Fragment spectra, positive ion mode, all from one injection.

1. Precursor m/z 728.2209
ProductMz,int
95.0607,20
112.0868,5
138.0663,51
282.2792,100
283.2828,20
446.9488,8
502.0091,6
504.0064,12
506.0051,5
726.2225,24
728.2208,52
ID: Small ions: 138.0663 C6H8N3O+, 95.0607 C5H7N2+. Observed at 11.5 min.

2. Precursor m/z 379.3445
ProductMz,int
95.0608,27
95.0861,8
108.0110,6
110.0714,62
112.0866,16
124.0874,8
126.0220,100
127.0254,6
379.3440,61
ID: Small ions: 112.0866 C5H10N3+, 110.0714 C5H8N3+, 95.0861 C7H11+, 95.0608 C5H7N2+. Commonly read as 110.0714 (histidine immonium), though other structures fit. Observed at 11.1 min.

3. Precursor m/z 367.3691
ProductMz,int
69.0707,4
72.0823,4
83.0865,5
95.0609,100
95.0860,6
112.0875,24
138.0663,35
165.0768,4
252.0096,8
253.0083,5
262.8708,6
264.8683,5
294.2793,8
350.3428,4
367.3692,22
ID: Small ions: 138.0663 C6H8N3O+, 95.0860 C7H11+, 95.0609 C5H7N2+, 83.0865 C6H11+. Observed at 11.4 min.

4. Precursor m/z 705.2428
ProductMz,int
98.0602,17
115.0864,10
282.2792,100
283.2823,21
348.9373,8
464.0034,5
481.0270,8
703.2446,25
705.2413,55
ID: Small ions: 115.0864 C5H11N2O+. Formula candidates: C23H41N6O19+, score 0.12. Observed at 11.4 min.

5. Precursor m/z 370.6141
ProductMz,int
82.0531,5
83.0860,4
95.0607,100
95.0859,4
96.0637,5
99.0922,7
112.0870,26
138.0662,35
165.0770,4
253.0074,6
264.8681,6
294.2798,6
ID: Small ions: 138.0662 C6H8N3O+, 112.0870 C5H10N3+, 99.0922 C5H11N2+, 95.0607 C5H7N2+. Observed at 11.4 min.

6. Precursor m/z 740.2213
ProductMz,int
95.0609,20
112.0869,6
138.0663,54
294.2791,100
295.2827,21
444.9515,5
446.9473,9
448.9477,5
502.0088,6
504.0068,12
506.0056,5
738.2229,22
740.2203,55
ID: Small ions: 138.0663 C6H8N3O+, 112.0869 C5H10N3+, 95.0609 C5H7N2+. Observed at 11.3 min.

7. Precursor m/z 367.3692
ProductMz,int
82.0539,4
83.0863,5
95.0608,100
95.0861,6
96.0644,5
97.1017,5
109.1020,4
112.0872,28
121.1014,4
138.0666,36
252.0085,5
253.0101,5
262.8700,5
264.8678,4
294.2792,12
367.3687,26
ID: Small ions: 138.0666 C6H8N3O+, 112.0872 C5H10N3+, 95.0861 C7H11+, 95.0608 C5H7N2+. Observed at 11.4 min.

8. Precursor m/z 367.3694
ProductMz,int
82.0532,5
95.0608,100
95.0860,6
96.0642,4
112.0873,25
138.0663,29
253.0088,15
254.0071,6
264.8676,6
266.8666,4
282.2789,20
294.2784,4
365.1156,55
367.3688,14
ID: Small ions: 138.0663 C6H8N3O+, 112.0873 C5H10N3+, 95.0860 C7H11+, 95.0608 C5H7N2+. Observed at 11.5 min.

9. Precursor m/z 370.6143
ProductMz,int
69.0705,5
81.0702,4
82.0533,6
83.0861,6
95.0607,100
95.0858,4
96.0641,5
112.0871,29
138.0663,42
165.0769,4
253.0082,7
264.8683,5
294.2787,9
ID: Small ions: 138.0663 C6H8N3O+, 112.0871 C5H10N3+, 95.0607 C5H7N2+, 83.0861 C6H11+. Observed at 11.4 min.

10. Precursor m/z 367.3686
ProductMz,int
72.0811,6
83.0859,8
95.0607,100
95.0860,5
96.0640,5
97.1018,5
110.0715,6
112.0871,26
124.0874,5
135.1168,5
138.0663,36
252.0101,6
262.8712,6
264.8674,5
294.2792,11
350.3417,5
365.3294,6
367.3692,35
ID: Small ions: 138.0663 C6H8N3O+, 112.0871 C5H10N3+, 110.0715 C5H8N3+, 95.0860 C7H11+, 95.0607 C5H7N2+, 83.0859 C6H11+, 72.0811 C4H10N+. Observed at 11.4 min.

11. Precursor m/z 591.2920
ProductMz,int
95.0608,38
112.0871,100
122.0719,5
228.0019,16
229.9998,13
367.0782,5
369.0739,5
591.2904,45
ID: Small ions: 112.0871 C5H10N3+, 95.0608 C5H7N2+. Observed at 11.0 min.

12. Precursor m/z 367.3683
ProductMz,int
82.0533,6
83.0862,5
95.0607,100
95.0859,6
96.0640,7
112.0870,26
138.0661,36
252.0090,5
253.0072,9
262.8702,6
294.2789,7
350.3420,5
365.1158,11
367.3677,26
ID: Small ions: 138.0661 C6H8N3O+, 112.0870 C5H10N3+, 95.0859 C7H11+, 95.0607 C5H7N2+, 83.0862 C6H11+. Observed at 11.4 min.

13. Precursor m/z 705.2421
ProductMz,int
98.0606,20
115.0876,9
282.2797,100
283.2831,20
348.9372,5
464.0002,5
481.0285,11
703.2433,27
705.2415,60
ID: Small ions: 115.0876 C5H11N2O+, 98.0606 C5H8NO+. Observed at 11.5 min.

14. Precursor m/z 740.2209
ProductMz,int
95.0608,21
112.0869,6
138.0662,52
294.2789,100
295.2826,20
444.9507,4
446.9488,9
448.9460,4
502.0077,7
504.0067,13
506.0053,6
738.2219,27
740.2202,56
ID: Small ions: 138.0662 C6H8N3O+, 112.0869 C5H10N3+, 95.0608 C5H7N2+. Observed at 11.4 min.

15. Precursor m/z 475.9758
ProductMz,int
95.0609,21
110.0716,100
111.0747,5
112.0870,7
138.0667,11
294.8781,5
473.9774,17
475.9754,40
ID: Small ions: 138.0667 C6H8N3O+, 112.0870 C5H10N3+, 110.0716 C5H8N3+, 95.0609 C5H7N2+. Commonly read as 110.0716 (histidine immonium), though other structures fit. Observed at 11.4 min.

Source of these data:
Source: Verongula (sponge)
Preparation in this study: Freeze-dried sponge tissue extracted in dichloromethane-methanol 1:1, resuspended in methanol; C18 reversed-phase UPLC, Bruker ImpactII Qq-TOF, positive ESI, data-dependent MS/MS.
Material: frozen sponge tissue
Setting: Florida Keys
Extract: dichloromethane-methanol (1:1)
Method: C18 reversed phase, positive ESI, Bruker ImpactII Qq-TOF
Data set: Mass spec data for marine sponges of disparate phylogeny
Keywords: Marine sponge, Natural products
